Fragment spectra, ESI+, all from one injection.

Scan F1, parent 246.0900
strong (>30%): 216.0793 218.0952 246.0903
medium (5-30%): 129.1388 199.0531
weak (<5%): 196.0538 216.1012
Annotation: Precursor loses CO to 218.0952, CH2O to 216.0793. Eluted at 51 s.

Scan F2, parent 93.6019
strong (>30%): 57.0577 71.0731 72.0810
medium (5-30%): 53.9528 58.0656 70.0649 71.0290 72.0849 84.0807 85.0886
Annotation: No annotation. Eluted at 50 s.

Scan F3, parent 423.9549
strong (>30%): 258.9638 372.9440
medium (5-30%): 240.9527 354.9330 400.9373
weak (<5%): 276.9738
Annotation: Reads as inorganic or metal-containing ion. (p = 0.80). Eluted at 54 s.

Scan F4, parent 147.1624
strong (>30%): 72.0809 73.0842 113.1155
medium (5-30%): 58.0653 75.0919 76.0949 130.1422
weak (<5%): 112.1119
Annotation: Low-mass fragments fit 75.0919 C3H11N2+, 72.0809 C4H10N+, 58.0653 C3H8N+. Eluted at 50 s.

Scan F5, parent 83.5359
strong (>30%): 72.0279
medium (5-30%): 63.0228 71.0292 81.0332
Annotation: Unassigned. Eluted at 52 s.

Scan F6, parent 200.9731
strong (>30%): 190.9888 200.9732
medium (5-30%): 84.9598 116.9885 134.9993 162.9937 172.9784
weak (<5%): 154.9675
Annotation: Likely calcium adduct ion: CaC8H3NO3+. (p = 0.93). Eluted at 54 s.

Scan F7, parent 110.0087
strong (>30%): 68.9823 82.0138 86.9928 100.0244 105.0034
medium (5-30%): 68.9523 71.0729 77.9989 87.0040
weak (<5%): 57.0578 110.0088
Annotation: Likely magnesium adduct ion: MgC3H4NO2+. (p = 0.97). Eluted at 52 s.

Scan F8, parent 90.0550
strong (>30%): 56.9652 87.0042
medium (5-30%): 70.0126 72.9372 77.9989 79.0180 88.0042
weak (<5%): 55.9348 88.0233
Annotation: The ion is C3H8NO2+. Some main peaks are unassigned, so the spectrum may be mixed. Eluted at 49 s.

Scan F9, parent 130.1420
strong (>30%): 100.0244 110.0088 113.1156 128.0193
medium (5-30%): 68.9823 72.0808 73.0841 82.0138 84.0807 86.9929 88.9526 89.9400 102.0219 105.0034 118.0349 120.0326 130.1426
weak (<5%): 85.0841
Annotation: The ion is C7H17N2+. What was isolated is the M+1 isotope of that ion. Eluted at 53 s.

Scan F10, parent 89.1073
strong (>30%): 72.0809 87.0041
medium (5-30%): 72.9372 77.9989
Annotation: Best ion formula, uncertain: C4H13N2+. The call may need more than this one scan. (p = 0.84). Eluted at 53 s.
Peak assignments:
72.0809 = C4H10N+ loss of NH3
Chance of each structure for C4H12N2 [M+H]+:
N-Ethylethylenediamine, CCNCCN, p=7%
Putrescine, NCCCCN, p=7%
something else, p=86%

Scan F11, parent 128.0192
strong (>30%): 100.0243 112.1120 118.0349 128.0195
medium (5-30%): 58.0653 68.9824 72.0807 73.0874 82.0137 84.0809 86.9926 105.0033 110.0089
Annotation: Likely magnesium adduct ion: MgC3H6NO3+. (p = 0.89). Eluted at 52 s.

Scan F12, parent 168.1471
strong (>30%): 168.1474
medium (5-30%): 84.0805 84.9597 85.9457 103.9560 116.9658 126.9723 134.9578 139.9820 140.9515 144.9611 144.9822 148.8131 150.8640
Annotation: The ion is C7H19N3Na+. This ion alone may not settle the call. Eluted at 51 s.

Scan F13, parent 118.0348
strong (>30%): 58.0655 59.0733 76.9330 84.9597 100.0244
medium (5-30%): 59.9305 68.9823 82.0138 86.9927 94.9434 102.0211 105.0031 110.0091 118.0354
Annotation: Precursor loses H2O to 100.0244, CH5N to 86.9927, 2 H2O to 82.0138. Eluted at 54 s.

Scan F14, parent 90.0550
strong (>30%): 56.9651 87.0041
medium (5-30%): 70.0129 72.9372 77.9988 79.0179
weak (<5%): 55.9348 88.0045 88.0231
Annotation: The ion is C3H8NO2+. Some main peaks are unassigned, so the spectrum may be mixed. Eluted at 7 s.

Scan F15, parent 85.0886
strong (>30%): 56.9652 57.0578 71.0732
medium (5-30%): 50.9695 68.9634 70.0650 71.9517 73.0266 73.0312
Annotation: Precursor loses C2H4 to 57.0578. Low-mass fragments fit 70.0650 C4H8N+. Often a marker: 70.0650 (proline immonium); isomers are possible. Eluted at 53 s.

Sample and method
Mass spectrometer: Q Exactive HF
Preparation in this study: Untargeted LC-MS on Q Exactive HF with data-dependent acquisition, reversed-phase and HILIC, positive mode.
Method: reversed-phase LC, positive mode, DDA
Run type: pooled QC
Data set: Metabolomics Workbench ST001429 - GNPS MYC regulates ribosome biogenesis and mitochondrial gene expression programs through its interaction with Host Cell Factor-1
